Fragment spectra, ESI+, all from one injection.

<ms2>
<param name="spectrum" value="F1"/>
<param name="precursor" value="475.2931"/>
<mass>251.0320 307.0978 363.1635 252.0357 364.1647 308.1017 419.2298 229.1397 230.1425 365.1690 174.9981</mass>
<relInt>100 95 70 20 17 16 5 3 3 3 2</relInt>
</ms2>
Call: Best ion formula, uncertain: C26H35N8O+. This ion alone may not settle the call. Much of the strong signal is not assigned to this ion. Observed at 353 s.

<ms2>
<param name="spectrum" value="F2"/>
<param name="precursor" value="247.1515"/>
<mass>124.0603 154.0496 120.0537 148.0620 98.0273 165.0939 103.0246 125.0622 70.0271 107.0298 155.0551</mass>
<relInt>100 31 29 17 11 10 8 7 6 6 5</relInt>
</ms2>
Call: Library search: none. No confident formula. Observed at 363 s.

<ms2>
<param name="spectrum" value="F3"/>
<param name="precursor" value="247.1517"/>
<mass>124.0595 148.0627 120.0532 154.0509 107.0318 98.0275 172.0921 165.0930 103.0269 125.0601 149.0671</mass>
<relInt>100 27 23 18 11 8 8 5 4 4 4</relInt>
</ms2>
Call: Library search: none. No confident formula. Observed at 368 s.

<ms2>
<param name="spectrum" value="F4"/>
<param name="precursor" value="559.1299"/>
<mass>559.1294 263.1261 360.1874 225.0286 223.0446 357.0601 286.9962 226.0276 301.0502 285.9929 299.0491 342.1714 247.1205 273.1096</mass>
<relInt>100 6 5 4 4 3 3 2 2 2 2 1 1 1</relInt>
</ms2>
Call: Best ion formula, uncertain: C26H25ClN6NaO3S+. This scan alone may not settle the call. Estimated probability 0.69. Observed at 371 s.
Chance of each structure for C26H25ClN6O3S [M+Na]+: N#CCCN(C1CCCC1)S(=O)(=O)c1ccc(Nc2ncc3c(n2)-c2ccc(Cl)cc2NC(=O)C3)cc1: 8% | [C-]#[N+]CCN(C1CCCC1)S(=O)(=O)c1ccc(Nc2ncc3c(n2)-c2ccc(Cl)cc2NC(=O)C3)cc1: 3% | none of these: 89%
Peak formulas, by exact mass: 226.0276 C8H8N3O3S+ | 342.1714 C21H20N5+ | 559.1294 precursor

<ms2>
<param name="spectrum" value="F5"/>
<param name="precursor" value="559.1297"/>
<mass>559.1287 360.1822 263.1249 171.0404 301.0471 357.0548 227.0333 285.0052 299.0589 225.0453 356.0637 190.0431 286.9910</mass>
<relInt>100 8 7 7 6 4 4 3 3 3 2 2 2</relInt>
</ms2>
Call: Best ion formula, uncertain: C26H25ClN6NaO3S+. This scan alone may not settle the call. Estimated probability 0.69. Observed at 374 s.
Chance of each structure for C26H25ClN6O3S [M+Na]+: N#CCCN(C1CCCC1)S(=O)(=O)c1ccc(Nc2ncc3c(n2)-c2ccc(Cl)cc2NC(=O)C3)cc1: 8% | [C-]#[N+]CCN(C1CCCC1)S(=O)(=O)c1ccc(Nc2ncc3c(n2)-c2ccc(Cl)cc2NC(=O)C3)cc1: 3% | none of these: 89%
Peak formulas, by exact mass: 360.1822 C21H22N5O+ (C5H3ClNNaO2S lost) | 559.1287 precursor

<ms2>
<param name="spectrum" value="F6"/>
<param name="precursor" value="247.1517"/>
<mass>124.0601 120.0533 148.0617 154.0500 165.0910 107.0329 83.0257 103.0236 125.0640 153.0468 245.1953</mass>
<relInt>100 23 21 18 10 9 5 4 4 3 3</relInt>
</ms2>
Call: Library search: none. No confident formula. Observed at 397 s.

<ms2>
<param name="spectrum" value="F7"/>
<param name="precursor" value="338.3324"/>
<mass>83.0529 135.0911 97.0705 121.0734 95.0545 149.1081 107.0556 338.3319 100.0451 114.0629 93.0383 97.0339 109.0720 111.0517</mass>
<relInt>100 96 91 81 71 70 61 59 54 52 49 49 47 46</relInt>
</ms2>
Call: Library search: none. No confident formula. Observed at 406 s.

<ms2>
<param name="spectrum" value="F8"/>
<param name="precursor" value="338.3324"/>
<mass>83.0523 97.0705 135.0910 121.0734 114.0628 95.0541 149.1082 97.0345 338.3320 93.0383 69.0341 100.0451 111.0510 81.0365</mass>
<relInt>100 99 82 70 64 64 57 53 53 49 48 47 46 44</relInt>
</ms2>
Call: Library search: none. No confident formula. Observed at 408 s.

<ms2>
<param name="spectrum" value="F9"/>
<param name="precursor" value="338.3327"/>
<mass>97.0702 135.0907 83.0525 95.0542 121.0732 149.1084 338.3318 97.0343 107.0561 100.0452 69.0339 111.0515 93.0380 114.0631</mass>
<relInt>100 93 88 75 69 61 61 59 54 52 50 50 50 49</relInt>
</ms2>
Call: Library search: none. No confident formula. Fragments with one fitting formula: 69.0339 C4H5O+. Observed at 410 s.

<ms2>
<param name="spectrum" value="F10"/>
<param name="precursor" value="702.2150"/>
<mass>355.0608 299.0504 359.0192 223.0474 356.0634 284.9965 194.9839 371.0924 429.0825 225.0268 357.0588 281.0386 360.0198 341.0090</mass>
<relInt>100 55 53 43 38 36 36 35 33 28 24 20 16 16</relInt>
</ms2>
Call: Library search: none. Tentative formulas, best first: C32H36N3O15+ (score 0.16, explains 91%). Observed at 417 s.

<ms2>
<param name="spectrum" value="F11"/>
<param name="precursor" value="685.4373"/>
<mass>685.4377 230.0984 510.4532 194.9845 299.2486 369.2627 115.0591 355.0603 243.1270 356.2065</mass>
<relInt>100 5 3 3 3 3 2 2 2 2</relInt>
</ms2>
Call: The ion is C42H63NaO4P+. This ion alone may not settle the call. Observed at 425 s.

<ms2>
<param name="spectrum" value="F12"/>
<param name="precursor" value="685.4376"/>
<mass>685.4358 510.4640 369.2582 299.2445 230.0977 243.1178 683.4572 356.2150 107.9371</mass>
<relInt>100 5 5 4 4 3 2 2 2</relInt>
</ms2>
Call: Best ion formula, uncertain: C37H67O7P2+. This scan alone may not settle the call. Estimated probability 0.77. Observed at 426 s.
Peak formulas, by exact mass: 243.1178 C19H15+ | 369.2582 C28H33+ | 685.4358 precursor

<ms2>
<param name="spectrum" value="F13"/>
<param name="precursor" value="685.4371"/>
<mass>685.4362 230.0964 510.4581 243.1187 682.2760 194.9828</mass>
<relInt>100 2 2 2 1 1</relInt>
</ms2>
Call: Best ion formula, uncertain: C37H67O7P2+. This scan alone may not settle the call. Observed at 438 s.

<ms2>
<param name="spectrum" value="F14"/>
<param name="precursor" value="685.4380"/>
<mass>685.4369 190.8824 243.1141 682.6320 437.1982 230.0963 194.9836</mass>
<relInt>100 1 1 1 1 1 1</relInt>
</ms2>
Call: Best ion formula, uncertain: C37H67O7P2+. This scan alone may not settle the call. Observed at 439 s.

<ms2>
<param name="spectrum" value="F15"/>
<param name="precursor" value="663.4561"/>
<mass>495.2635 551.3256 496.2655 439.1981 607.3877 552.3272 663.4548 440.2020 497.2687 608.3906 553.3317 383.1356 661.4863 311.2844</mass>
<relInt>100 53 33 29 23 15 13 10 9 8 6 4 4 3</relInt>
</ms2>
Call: The ion is C42H64O4P+. This scan alone may not settle the call. Observed at 440 s.

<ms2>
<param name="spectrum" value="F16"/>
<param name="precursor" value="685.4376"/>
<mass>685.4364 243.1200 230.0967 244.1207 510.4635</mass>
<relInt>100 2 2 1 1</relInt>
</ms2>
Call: Best ion formula, uncertain: C37H67O7P2+. This scan alone may not settle the call. Observed at 441 s.

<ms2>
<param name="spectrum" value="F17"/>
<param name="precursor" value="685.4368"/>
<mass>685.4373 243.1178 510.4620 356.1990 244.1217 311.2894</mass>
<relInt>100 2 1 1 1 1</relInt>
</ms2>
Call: Best ion formula, uncertain: C37H67O7P2+. This scan alone may not settle the call. Observed at 442 s.

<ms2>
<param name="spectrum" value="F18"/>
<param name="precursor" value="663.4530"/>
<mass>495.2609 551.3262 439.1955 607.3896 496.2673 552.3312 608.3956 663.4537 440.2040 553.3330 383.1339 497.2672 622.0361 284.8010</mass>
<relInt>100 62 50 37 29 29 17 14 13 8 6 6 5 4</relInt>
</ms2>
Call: The ion is C42H64O4P+. This scan alone may not settle the call. Observed at 446 s.

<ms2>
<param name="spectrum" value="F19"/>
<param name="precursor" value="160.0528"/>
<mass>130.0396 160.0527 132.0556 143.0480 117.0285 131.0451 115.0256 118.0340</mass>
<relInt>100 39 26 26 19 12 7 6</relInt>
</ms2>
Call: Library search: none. No confident formula. Observed at 456 s.

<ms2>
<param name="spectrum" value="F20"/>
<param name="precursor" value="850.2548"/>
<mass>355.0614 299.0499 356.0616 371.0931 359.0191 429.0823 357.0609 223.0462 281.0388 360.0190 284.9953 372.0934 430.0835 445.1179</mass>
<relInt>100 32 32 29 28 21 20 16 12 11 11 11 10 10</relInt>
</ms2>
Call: Best ion formula, uncertain: C42H44NO18+. This ion alone may not settle the call. Estimated probability 0.78. Observed at 459 s.
Peak formulas, by exact mass: 284.9953 C6H7NO12+• | 356.0616 C14H14NO10+ | 357.0609 C18H13O8+ | 360.0190 C12H10NO12+ | 429.0823 C21H17O10+ | 445.1179 C15H25O15+

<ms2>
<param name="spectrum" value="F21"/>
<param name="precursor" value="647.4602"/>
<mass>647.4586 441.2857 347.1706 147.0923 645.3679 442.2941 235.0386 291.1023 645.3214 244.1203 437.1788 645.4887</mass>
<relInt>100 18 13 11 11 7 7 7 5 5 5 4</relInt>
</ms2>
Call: Best ion formula, uncertain: C42H64O3P+. This spectrum alone may not be enough to confirm it. Observed at 479 s.

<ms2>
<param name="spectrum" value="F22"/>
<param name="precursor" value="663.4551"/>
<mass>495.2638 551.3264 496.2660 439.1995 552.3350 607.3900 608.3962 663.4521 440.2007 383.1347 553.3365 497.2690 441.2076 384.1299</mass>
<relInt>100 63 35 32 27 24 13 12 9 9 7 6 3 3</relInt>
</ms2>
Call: The ion is C42H64O4P+. Observed at 497 s.

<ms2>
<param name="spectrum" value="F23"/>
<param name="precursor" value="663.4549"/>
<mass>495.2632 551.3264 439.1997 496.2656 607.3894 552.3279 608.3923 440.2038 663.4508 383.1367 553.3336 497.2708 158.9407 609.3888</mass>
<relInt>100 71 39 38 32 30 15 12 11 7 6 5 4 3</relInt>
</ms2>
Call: The ion is C42H64O4P+. This scan alone may not settle the call. Observed at 498 s.

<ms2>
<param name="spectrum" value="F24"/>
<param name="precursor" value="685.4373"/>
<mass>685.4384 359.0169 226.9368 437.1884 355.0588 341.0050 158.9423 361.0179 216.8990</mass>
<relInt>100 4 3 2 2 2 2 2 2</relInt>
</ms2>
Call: Best ion formula, uncertain: C42H63NaO4P+. This ion alone may not settle the call. Observed at 531 s.

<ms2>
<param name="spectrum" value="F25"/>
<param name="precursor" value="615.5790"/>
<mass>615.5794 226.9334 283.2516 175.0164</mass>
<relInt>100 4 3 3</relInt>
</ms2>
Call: Likely inorganic or metal-containing ion. This scan alone may not settle the call. Estimated probability 0.78. Observed at 541 s.

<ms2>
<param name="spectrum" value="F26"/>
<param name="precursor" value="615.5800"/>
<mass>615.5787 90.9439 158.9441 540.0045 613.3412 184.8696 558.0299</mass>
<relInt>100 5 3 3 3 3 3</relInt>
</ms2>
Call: Likely inorganic or metal-containing ion. Estimated probability 0.80. Observed at 542 s.

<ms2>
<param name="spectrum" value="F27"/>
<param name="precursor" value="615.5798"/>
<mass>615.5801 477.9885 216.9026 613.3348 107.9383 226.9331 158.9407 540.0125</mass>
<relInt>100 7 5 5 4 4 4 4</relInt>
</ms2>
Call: Likely inorganic or metal-containing ion. This scan alone may not settle the call. Estimated probability 0.78. Observed at 546 s.

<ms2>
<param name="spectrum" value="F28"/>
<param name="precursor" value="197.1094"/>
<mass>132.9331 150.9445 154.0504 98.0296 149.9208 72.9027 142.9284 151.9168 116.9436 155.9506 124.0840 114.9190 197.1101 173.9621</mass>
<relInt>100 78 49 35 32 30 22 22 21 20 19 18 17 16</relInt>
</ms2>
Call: Likely inorganic or metal-containing ion. Estimated probability 0.80. Observed at 567 s.

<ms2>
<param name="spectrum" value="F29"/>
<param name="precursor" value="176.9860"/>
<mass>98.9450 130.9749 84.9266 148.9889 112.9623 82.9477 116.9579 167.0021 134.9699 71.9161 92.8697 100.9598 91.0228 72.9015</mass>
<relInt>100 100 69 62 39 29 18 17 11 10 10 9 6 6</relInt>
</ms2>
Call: Likely inorganic or metal-containing ion. Estimated probability 0.80. Observed at 569 s.

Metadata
Source given for the study: Skin microbe isolates
Acquired on: impact HD
Setting: human skin isolate
Material: culture extract of skin isolate
Medium: TSB
Extract: SPE HLB, 100% MeOH elution
Study: Human Skin Microbiome Isolates
MassIVE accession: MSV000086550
